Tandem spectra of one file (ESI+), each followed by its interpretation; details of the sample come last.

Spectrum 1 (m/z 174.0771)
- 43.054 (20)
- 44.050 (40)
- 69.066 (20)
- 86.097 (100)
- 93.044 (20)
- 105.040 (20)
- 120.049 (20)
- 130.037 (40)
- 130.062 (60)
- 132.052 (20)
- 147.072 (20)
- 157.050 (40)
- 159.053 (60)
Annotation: Neutral losses: NH3 to 157.050. Low-mass fragments fit 86.097 C5H12N+, 44.050 C2H6N+, 43.054 C3H7+. Possible markers: 86.097 (leucine or isoleucine immonium). Retention 199 s.

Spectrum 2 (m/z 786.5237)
- 184.076 (81) [C12H10NO+]
- 599.515 (8) [C36H72O4P+]
- 601.529 (100) [C36H74O4P+]
- 784.489 (16)
Annotation: Best ion formula, uncertain: C42H77NO10P+. (p = 0.53) The spectrum may be mixed. Retention 200 s.

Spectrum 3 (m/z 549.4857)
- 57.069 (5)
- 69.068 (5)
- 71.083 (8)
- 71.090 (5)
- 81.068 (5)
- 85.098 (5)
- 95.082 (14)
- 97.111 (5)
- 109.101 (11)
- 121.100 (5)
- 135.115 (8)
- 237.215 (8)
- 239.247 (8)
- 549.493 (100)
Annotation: Low-mass fragments fit 57.069 C4H9+. Retention 200 s.

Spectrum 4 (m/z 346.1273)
- 97.006 (9)
- 119.049 (19) [C8H7O+]
- 123.042 (19)
- 136.074 (100)
- 137.059 (9) [C8H9O2+]
- 147.041 (9)
- 165.053 (19)
- 168.127 (28)
- 168.147 (9)
- 182.080 (19) [C9H12NO3+]
- 191.089 (9)
- 198.146 (9)
- 226.111 (9)
- 243.143 (9)
Annotation: Ion C18H20NO6+, likely [M+H]+ of C18H19NO6; structure open. Likely class: Carboxylic acids and derivatives. (p = 0.87). Retention 217 s.
Possible structures for C18H19NO6 [M+H]+ (probability): O=C(CCc1ccc(O)c(O)c1)NC(Cc1ccc(O)cc1)C(=O)O (in silico) (11%); other (89%)

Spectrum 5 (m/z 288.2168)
- 85.029 (100) [C4H5O2+]
- 125.046 (50)
- 126.052 (25)
- 147.041 (50)
- 229.128 (25)
- 288.220 (25) [precursor]
Annotation: Best ion formula, uncertain: C15H30NO4+. (p = 0.77). Retention 199 s.

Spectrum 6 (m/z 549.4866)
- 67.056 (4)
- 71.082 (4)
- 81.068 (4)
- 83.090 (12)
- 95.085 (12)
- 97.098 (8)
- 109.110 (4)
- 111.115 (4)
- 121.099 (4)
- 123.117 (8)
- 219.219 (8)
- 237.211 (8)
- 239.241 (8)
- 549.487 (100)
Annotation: Best ion formula, uncertain: C35H65O4+. This scan alone may not settle the call. Retention 198 s.

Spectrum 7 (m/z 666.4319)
- 184.072 (100) [C5H15NO4P+]
- 481.401 (16) [C26H58O5P+]
- 666.435 (78) [precursor]
Annotation: Best ion formula, uncertain: C33H65NO10P+. (p = 0.80). Retention 216 s.

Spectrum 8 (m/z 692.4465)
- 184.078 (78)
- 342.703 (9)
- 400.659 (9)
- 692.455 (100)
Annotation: Best ion formula, uncertain: C35H67NO10P+. This scan alone may not settle the call. Retention 216 s.

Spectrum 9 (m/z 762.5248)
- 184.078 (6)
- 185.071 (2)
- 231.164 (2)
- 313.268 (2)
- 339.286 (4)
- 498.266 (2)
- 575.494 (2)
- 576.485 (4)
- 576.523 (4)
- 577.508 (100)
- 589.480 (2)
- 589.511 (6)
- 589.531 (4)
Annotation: The ion is C40H77NO10P+. Likely class: Glycerophospholipids. This scan alone may not settle the call. (p = 0.94). Retention 201 s.

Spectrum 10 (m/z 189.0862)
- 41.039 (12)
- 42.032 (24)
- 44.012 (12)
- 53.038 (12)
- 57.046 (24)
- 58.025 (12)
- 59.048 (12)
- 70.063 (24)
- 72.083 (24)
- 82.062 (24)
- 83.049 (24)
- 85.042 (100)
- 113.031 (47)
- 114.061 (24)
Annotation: Low-mass fragments fit 59.048 C3H7O+, 53.038 C4H5+, 42.032 C2H4N+, 41.039 C3H5+. Retention 201 s.

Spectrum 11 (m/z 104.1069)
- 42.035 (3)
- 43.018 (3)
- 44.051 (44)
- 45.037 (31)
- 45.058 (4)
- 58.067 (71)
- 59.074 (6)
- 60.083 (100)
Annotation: The ion is C5H14NO+. This scan alone may not settle the call. Much of the strong signal is not assigned to this ion. Retention 209 s.

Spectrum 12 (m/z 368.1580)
- 132.072 (33)
- 136.076 (100) [C8H10NO+]
- 146.062 (33)
- 188.065 (100) [C6H10N3O4+]
- 229.072 (33)
- 260.103 (33) [C13H14N3O3+]
- 306.097 (33)
- 350.097 (33)
Annotation: Tentatively YW dipeptide, NC(Cc1ccc(O)cc1)C(=O)NC(Cc1c[nH]c2ccccc12)C(=O)O or a related isomer (C20H21N3O4, [M+H]+). (p = 0.65) The spectrum may be mixed. Retention 216 s.
Possible structures for C20H21N3O4 [M+H]+ (probability): YW dipeptide, NC(Cc1ccc(O)cc1)C(=O)NC(Cc1c[nH]c2ccccc12)C(=O)O (65%); other (35%)

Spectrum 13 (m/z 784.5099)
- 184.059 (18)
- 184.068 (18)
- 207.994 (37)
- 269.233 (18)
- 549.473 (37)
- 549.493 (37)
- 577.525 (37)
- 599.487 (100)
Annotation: Best ion formula, uncertain: C40H76NNaO10P+. (p = 0.55). Retention 200 s.

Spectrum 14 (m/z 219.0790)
- 42.035 (7)
- 58.064 (34) [C3H8N+]
- 58.993 (29)
- 65.039 (10) [C5H5+]
- 70.066 (27) [C4H8N+]
- 73.008 (22)
- 74.005 (7) [C2H4NS+]
- 74.022 (7)
- 82.063 (16)
- 84.046 (13)
- 86.988 (9)
- 99.028 (100)
- 116.016 (20) [C4H6NOS+]
- 116.052 (74) [C5H10NS+]
Annotation: Ion C8H15N2O3S+, likely [M+H]+ of C8H14N2O3S; structure open. Likely class: Carboxylic acids and derivatives. (p = 0.99). Retention 212 s.
Possible structures for C8H14N2O3S [M+H]+ (probability): CC1(C)NC(C(=O)NCC(=O)O)CS1 (in silico) (11%); CCC1NC(C(=O)NCC(=O)O)CS1 (in silico) (6%); C=CCSCC(N)C(=O)NCC(=O)O (in silico) (3%); other (80%)

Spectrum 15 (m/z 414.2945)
- 84.044 (40) [C4H6NO+]
- 101.066 (20)
- 130.048 (100) [C3H9NNaO3+]
- 147.070 (40)
- 147.082 (60)
- 170.046 (20)
Annotation: Best ion formula, uncertain: C24H41NNaO3+. Another ion of the same compound would help confirm this. (p = 0.53). Retention 199 s.

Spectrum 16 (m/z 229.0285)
- 43.020 (10)
- 83.990 (10) [C3H2NS+]
- 111.979 (10)
- 127.079 (10)
- 127.094 (10)
- 132.083 (10)
- 142.066 (10)
- 153.995 (100) [C6H4NO2S+ (loss of C2H5NO2)]
- 154.098 (10)
Annotation: Ion C8H9N2O4S+, likely [M+H]+ of C8H8N2O4S; structure open. Likely class: Carboxylic acids and derivatives. This scan alone may not settle the call. (p = 0.90) The spectrum may be mixed. Retention 200 s.

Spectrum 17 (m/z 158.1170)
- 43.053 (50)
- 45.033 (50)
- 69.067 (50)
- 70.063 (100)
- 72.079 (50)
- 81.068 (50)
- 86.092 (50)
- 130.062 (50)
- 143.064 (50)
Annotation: The ion is C8H16NO2+. Much of the strong signal is not assigned to this ion. Retention 201 s.

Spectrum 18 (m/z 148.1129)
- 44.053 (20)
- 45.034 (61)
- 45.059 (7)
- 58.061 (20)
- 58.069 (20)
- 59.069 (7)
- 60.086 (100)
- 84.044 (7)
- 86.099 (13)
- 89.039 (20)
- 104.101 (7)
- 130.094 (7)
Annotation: Neutral losses: C3H9N to 89.039. Low-mass fragments fit 89.039 C7H5+. Retention 210 s.

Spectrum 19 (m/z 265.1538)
- 55.055 (29) [C4H7+]
- 59.048 (44) [C3H7O+]
- 72.077 (73)
- 112.040 (15) [C5H6NO2+]
- 120.080 (59) [C8H10N+]
- 122.070 (29)
- 130.048 (15)
- 136.064 (100)
- 148.066 (29)
- 162.023 (29)
- 177.075 (15)
- 178.063 (15)
Annotation: The ion is C14H21N2O3+. This scan alone may not settle the call. (p = 0.93). Retention 216 s.

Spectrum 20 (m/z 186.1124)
- 69.069 (100) [C5H9+]
- 84.043 (100) [C4H6NO+]
- 86.093 (100)
- 96.041 (50)
- 141.063 (50)
Annotation: Best ion formula, uncertain: C9H16NO3+. (p = 0.88). Retention 204 s.

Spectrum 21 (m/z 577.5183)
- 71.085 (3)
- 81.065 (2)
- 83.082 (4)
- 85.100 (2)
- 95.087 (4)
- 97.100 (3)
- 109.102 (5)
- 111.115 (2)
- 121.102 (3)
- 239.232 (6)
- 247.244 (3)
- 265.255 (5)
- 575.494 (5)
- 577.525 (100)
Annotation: Low-mass fragments fit 121.102 C9H13+, 109.102 C8H13+, 97.100 C7H13+, 95.087 C7H11+, 85.100 C6H13+, 71.085 C5H11+. Retention 202 s.

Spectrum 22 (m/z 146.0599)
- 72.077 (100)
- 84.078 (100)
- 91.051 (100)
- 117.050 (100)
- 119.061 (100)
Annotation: The ion is C9H8NO+. This scan alone may not settle the call. Much of the strong signal is not assigned to this ion. Retention 206 s.

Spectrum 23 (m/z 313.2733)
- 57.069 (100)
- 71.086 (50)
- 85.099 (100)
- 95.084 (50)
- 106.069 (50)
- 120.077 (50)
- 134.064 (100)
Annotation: Best ion formula, uncertain: C19H37O3+. Much of the strong signal is not assigned to this ion. Retention 198 s.

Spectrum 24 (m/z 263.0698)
- 100.022 (100) [C4H6NS+]
- 104.110 (33)
- 116.016 (67) [C4H6NOS+]
- 143.002 (33) [C2H7O5S+]
- 148.076 (33)
- 203.052 (33)
- 221.122 (33)
Annotation: Ion C9H15N2O5S+, likely [M+H]+ of C9H14N2O5S; structure open. Likely class: Carboxylic acids and derivatives. This scan alone may not settle the call. (p = 0.89). Retention 210 s.

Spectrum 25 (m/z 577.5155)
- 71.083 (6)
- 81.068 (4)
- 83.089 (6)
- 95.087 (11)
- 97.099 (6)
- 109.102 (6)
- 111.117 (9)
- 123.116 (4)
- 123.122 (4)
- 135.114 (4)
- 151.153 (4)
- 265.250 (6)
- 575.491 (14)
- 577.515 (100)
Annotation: Best ion formula, uncertain: C37H69O4+. Retention 198 s.

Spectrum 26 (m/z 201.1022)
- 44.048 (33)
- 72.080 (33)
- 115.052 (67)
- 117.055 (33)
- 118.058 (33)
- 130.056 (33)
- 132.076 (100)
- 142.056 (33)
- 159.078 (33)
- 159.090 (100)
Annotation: The ion is C12H13N2O+. This scan alone may not settle the call. Much of the strong signal is not assigned to this ion. Retention 204 s.

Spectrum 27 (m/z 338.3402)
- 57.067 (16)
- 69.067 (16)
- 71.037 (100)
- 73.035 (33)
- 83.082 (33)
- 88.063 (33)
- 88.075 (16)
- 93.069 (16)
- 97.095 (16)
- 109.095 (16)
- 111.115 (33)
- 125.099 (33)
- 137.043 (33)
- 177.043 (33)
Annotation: Best ion formula, uncertain: C22H44NO+. This scan alone may not settle the call. Much of the strong signal is not assigned to this ion. Retention 216 s.

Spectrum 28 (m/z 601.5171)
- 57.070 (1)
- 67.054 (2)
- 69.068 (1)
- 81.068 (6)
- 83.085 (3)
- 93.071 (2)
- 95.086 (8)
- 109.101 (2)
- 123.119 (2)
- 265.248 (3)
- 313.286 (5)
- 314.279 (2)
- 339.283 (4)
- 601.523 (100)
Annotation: Best ion formula, uncertain: C39H69O4+. This scan alone may not settle the call. Retention 200 s.

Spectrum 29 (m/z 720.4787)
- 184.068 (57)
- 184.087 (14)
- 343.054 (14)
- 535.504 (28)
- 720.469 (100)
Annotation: Best ion formula, uncertain: C37H71NO10P+. Retention 205 s.

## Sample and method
Organism: Homo sapiens
Mass spectrometer: ABI Sciex 6600 TripleTOF
Genotype: wild type
Strain: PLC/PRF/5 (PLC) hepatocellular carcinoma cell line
Material: Cultured cells
Run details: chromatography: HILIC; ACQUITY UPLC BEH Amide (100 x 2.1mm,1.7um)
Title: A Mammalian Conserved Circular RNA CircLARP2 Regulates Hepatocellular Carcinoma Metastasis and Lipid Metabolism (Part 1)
